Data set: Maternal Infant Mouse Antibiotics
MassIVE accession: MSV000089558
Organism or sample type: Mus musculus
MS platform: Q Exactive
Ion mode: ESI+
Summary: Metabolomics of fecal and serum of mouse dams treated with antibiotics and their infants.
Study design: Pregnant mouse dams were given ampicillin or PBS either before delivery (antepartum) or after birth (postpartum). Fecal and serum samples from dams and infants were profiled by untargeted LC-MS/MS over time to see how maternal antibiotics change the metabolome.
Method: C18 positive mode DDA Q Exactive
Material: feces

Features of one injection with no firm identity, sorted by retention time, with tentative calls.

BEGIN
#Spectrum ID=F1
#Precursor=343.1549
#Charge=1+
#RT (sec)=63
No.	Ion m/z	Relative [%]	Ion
1	70.066	5
2	72.081	4
3	86.097	3
4	105.034	75	C7H5O+
5	106.037	5
6	117.091	4
7	130.065	9
8	136.076	16
9	153.066	5
10	155.082	7
11	163.076	100	C10H11O2+
12	164.079	12
13	284.140	15
14	326.162	5
END
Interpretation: [M+H]+ of C20H22O5; a weak lead is Di(propylene glycol) dibenzoate, CC(COCC(C)OC(=O)c1ccccc1)OC(=O)c1ccccc1 or something close to it. (p = 0.64).
Possible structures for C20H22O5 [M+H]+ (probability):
Di(propylene glycol) dibenzoate, CC(COCC(C)OC(=O)c1ccccc1)OC(=O)c1ccccc1 (44%)
2-(2-benzoyloxypropoxy)propyl benzoate, CC(COC(=O)c1ccccc1)OCC(C)OC(=O)c1ccccc1 (25%)
3-(3-benzoyloxypropoxy)propyl benzoate, O=C(OCCCOCCCOC(=O)c1ccccc1)c1ccccc1 (10%)
3-(2-benzoyloxypropoxy)propyl benzoate, CC(COCCCOC(=O)c1ccccc1)OC(=O)c1ccccc1 (3%)
none of these (18%)

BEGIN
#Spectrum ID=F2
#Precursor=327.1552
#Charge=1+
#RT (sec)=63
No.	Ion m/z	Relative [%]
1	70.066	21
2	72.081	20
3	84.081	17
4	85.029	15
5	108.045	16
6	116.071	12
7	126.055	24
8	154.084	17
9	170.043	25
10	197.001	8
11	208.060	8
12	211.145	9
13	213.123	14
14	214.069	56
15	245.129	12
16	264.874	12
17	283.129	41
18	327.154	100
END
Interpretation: Low-mass fragments fit 126.055 C6H8NO2+, 116.071 C5H10NO2+, 108.045 C6H6NO+, 85.029 C4H5O2+, 84.081 C5H10N+, 72.081 C4H10N+, 70.066 C4H8N+. Often a marker: 84.081 (lysine or pipecolate immonium), 70.066 (proline immonium); isomers are possible.

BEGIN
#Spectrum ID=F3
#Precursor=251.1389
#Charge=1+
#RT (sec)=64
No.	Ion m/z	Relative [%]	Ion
1	80.050	13	C5H6N+
2	84.081	3	C5H10N+
3	86.097	3	C5H12N+
4	105.034	2	C7H5O+
5	120.045	3	C7H6NO+
6	121.065	3	C8H9O+
7	130.136	2
8	136.076	6	C8H10NO+
9	138.054	2	C7H8NO2+
10	153.091	3	C9H13O2+
11	154.084	5
12	161.060	3	C10H9O2+
13	178.813	2
14	193.086	2	C11H13O3+
15	197.118	3	C11H17O3+
16	205.134	42	C12H17N2O+
17	206.137	8
18	251.139	100	C13H19N2O3+ (precursor)
END
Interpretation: Best ion formula, uncertain: C13H19N2O3+. A better scan would help confirm this. (p = 0.81)

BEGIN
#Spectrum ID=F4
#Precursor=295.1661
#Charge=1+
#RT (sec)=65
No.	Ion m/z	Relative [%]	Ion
1	69.070	5	C5H9+
2	70.066	7	C4H8N+
3	86.097	100	C5H12N+
4	87.100	5
5	100.076	9	C5H10NO+
6	120.081	4
7	148.004	33
8	162.055	35	C9H8NO2+
9	162.092	4
10	166.087	6	C9H12NO2+
11	174.055	4
12	182.082	9	C9H12NO3+
13	190.050	6
14	216.066	5
15	218.045	7
16	236.056	9
17	278.188	4
18	295.165	12	C15H23N2O4+ (precursor)
END
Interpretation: [M+H]+ of C15H22N2O4; probably H-Leu-Tyr-OH, CC(C)CC(N)C(=O)NC(Cc1ccc(O)cc1)C(=O)O or a near isomer. (p = 0.72)

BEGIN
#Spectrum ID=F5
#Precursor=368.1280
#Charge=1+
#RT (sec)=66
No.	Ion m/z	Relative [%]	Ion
1	91.054	11	C7H7+
2	106.065	100	C7H8N+
3	128.053	28	C6H10NS+
4	130.069	8	C6H12NS+
5	134.060	16	C8H8NO+
6	147.092	34	C9H11N2+
7	148.076	8	C9H10NO+
8	151.087	24	C8H11N2O+
9	160.043	44	C6H10NO2S+
10	174.059	46	C7H12NO2S+
11	175.087	42	C10H11N2O+
12	189.069	25
13	191.085	11
14	261.106	11	C14H17N2OS+
15	262.090	8	C14H16NO2S+
16	279.117	18	C14H19N2O2S+
17	307.112	44	C15H19N2O3S+
18	324.138	31	C15H22N3O3S+
END
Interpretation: [M+H]+ of C16H21N3O5S; a weak lead is CC1(C)SC(C(NC(=O)C(N)c2ccccc2)C(=O)O)NC1C(=O)O or something close to it. Likely class: Carboxylic acids and derivatives. (p = 0.60).
Possible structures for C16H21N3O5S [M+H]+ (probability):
CC1(C)SC(C(NC(=O)C(N)c2ccccc2)C(=O)O)NC1C(=O)O (60%)
none of these (40%)

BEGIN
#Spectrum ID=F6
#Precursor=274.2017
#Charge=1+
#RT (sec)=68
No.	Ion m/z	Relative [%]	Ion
1	70.065	2	C4H8N+
2	86.097	2	C5H12N+
3	91.892	1
4	116.071	5	C5H10NO2+
5	116.107	1	C6H14NO+
6	121.065	11	C8H9O+
7	126.022	15
8	149.060	15	C9H9O2+
9	194.191	5	C13H24N+
10	196.170	8	C12H22NO+
11	197.173	1
12	212.201	2	C13H26NO+
13	214.180	3	C12H24NO2+
14	216.124	3	C10H18NO4+
15	238.181	2	C14H24NO2+
16	256.191	21	C14H26NO3+
17	257.195	2
18	274.202	100	C14H28NO4+ (precursor)
END
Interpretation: Ion C14H28NO4+, likely [M+H]+ of C14H27NO4; structure open. (p = 0.79).
Possible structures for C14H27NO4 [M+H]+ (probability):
CC1NC(CCCCCC(O)CC(=O)O)CCC1O (in silico) (12%)
CCCC(O)CC1CCCC(CC(O)CC(=O)O)N1 (in silico) (3%)
none of these (85%)

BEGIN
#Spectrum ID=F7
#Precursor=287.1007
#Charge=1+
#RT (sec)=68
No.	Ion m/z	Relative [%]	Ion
1	70.066	14	C4H8N+
2	72.081	14	C4H10N+
3	83.049	13	C5H7O+
4	86.097	14	C5H12N+
5	90.977	22
6	111.044	9	C6H7O2+
7	116.071	20	C5H10NO2+
8	121.065	11	C8H9O+
9	130.087	9	C6H12NO2+
10	144.102	52	C7H14NO2+
11	149.060	12	C9H9O2+
12	162.055	54	C9H8NO2+
13	207.102	8	C12H15O3+
14	208.884	13
15	236.879	9
16	241.082	15
17	242.012	79
18	287.101	100	C13H16N2NaO4+ (precursor)
END
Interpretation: Ion C13H16N2NaO4+, likely [M+Na]+ of C13H16N2O4; structure open. (p = 0.77).
Possible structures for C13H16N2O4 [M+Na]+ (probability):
4-[(4-acetamidobenzoyl)amino]butanoic acid, CC(=O)Nc1ccc(C(=O)NCCCC(=O)O)cc1 (in silico) (11%)
none of these (89%)

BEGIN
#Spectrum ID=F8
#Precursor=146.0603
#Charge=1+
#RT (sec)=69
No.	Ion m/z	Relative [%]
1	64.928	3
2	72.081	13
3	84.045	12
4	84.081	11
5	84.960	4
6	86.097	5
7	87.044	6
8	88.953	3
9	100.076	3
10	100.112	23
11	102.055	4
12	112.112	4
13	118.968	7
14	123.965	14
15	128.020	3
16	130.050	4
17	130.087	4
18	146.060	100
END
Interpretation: Ion formula C9H8NO+; adduct and structure open. A better scan would help confirm this.

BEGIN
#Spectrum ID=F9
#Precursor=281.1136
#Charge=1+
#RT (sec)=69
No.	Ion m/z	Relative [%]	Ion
1	70.029	35	C3H4NO+
2	70.066	8	C4H8N+
3	74.024	12	C2H4NO2+
4	86.097	31	C5H12N+
5	116.070	8	C5H10NO2+
6	120.081	100	C8H10N+
7	121.084	10
8	137.060	10	C8H9O2+
9	152.032	8
10	162.055	84	C9H8NO2+
11	163.059	8
12	166.087	38	C9H12NO2+
13	190.050	12	C10H8NO3+
14	235.108	43	C12H15N2O3+
15	236.056	25	C11H10NO5+
16	236.112	9
17	264.051	21
18	281.113	14	C13H17N2O5+ (precursor)
END
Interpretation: [M+H]+ of C13H16N2O5; a weak lead is Asp-Phe, NC(CC(=O)O)C(=O)NC(Cc1ccccc1)C(=O)O or something close to it. (p = 0.66).
Possible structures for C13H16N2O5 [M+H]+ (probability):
Asp-Phe, NC(CC(=O)O)C(=O)NC(Cc1ccccc1)C(=O)O (66%)
beta-aspartyl-phenylalanine, NC(CC(=O)NC(Cc1ccccc1)C(=O)O)C(=O)O (17%)
H-phe-asp-oh, NC(Cc1ccccc1)C(=O)NC(CC(=O)O)C(=O)O (6%)
none of these (11%)

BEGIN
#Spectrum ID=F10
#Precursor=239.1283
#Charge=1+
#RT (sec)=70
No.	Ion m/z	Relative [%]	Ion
1	59.050	33	C3H7O+
2	60.081	5
3	72.081	6
4	101.060	34	C5H9O2+
5	105.034	100	C7H5O+
6	106.037	7
7	135.044	6	C8H7O2+
8	137.060	6	C8H9O2+
9	144.081	10
10	149.060	33	C9H9O2+
11	160.040	5
12	161.043	5
13	163.076	67	C10H11O2+
14	164.079	8
15	181.050	7	C9H9O4+
16	192.066	10
17	193.069	6
18	216.951	9
END
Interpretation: Best ion formula, uncertain: C13H19O4+. (p = 0.71)

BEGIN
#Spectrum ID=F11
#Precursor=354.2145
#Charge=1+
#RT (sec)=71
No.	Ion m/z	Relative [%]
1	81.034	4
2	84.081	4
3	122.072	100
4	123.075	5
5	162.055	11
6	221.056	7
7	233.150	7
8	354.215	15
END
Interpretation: Low-mass fragments fit 122.072 C6H8N3+. Ranked ion formulas (unconfirmed): C16H28N5O4+ (score 0.15, explains 84%).

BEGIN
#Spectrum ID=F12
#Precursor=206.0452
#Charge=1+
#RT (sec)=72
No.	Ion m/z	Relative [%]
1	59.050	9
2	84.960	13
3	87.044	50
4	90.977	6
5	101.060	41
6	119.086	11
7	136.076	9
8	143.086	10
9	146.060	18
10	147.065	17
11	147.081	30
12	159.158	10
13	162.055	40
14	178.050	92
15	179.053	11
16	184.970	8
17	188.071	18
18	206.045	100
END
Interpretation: Ion C10H8NO4+, likely [M+H]+ of C10H7NO4; structure open.

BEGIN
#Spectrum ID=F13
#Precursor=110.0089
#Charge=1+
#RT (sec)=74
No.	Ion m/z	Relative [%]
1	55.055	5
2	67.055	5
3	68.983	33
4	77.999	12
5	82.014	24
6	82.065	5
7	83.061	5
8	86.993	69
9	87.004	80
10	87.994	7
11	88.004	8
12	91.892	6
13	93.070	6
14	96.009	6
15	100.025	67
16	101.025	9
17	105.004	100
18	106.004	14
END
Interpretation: Likely magnesium adduct ion: MgC3H4NO2+. (p = 0.96)

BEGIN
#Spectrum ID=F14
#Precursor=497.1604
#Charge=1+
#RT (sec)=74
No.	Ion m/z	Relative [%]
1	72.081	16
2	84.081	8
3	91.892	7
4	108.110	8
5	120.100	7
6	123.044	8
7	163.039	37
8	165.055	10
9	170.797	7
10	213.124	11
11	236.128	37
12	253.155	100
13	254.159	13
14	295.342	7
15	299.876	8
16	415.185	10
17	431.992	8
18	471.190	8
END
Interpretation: Low-mass fragments fit 123.044 C7H7O2+, 84.081 C5H10N+, 72.081 C4H10N+.

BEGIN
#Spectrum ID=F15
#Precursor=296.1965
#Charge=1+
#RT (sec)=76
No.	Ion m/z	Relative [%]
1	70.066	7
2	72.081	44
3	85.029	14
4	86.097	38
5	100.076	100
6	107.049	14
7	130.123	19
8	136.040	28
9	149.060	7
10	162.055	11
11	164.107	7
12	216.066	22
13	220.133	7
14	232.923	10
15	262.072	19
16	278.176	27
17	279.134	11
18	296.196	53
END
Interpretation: Low-mass fragments fit 164.107 C10H14NO+, 130.123 C7H16NO+, 107.049 C7H7O+, 100.076 C5H10NO+, 86.097 C5H12N+, 85.029 C4H5O2+, 72.081 C4H10N+, 70.066 C4H8N+. Often a marker: 86.097 (leucine or isoleucine immonium); isomers are possible.
